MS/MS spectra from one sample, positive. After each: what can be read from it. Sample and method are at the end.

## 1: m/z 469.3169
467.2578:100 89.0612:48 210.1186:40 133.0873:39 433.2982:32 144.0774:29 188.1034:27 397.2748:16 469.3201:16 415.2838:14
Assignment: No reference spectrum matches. Formula: undetermined. Neutral losses: 3 H2O to 415.2838. Observed at 221 s.

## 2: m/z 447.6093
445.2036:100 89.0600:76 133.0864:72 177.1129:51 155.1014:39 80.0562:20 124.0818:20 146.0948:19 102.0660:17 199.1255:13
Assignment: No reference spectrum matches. Formula: undetermined. Low-mass fragments fit 89.0600 C4H9O2+. Possible markers: 89.0600 (polyethylene glycol unit). Observed at 222 s.

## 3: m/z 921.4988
461.2523:100[C26H37O7+] 355.2278:36[C23H31O3+] 462.2671:33 385.2100:17 365.2058:13 343.1877:11[C21H27O4+] 465.2800:11[C33H37O2+] 265.1640:11[C12H25O6+] 803.5297:11 229.1240:11
Assignment: Ion formula probably C52H73O14+. A better scan would help confirm this. (p = 0.76). Observed at 260 s.

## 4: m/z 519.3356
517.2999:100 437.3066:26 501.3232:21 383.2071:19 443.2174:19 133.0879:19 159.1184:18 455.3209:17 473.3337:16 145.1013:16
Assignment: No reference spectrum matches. Formula: undetermined. Neutral losses: H2O to 501.3232, CH2O2 + H2O to 455.3209. Low-mass fragments fit 145.1013 C11H13+. Observed at 277 s.

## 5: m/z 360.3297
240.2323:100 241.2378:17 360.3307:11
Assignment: [M]+ of C20H43N2O3; a weak lead is CCCCCCCCCCCC(=O)NCCC[N+](C)(C)CC(O)CO or something close to it. Likely class: Fatty Acyls. The selected precursor is its M+1 isotope peak. (p = 0.69). Observed at 282 s.

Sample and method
Sample origin: Homo sapiens
MS platform: maXis
Study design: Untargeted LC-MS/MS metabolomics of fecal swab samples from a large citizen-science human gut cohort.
This injection: extract: 90% ethanol, resuspended in 50% methanol; clinical group: unhealthy (not otherwise specified); material: feces
Data set: AmericanGut3K dataset
